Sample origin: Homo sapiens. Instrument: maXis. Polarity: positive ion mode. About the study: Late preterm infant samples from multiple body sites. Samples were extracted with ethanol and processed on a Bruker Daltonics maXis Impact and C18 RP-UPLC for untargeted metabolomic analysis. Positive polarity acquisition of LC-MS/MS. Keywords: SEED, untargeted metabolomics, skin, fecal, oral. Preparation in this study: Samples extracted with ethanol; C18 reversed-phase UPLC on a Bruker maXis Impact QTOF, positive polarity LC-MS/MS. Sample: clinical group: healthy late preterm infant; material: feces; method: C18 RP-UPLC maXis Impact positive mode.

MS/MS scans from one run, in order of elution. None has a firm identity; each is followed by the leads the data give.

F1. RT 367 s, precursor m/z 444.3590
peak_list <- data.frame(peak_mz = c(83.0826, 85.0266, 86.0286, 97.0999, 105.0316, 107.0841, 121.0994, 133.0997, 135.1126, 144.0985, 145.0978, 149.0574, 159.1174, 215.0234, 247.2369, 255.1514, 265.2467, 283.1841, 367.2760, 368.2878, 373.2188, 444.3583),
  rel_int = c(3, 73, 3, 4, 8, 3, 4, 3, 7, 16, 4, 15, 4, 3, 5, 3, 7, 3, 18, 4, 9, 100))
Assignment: By mass alone: 159.1174 C12H15+, 97.0999 C7H13+. No confident formula. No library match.

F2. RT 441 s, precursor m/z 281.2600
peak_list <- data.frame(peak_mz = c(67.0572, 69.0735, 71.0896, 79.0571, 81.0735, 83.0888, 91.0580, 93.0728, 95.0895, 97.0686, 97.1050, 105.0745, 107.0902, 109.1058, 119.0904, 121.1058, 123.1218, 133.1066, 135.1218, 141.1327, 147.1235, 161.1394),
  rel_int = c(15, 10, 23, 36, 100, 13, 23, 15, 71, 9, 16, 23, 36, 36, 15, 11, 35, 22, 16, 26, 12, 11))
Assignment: No confident formula. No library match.

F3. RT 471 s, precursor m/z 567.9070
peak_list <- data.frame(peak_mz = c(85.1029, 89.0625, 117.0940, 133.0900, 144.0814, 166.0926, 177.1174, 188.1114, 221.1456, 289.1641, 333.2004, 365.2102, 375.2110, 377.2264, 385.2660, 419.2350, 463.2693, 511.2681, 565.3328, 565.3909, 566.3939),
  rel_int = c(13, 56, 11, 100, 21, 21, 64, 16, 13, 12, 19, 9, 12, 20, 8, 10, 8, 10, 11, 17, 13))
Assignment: By mass alone: 144.0814 C10H10N+, 85.1029 C6H13+. No confident formula. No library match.
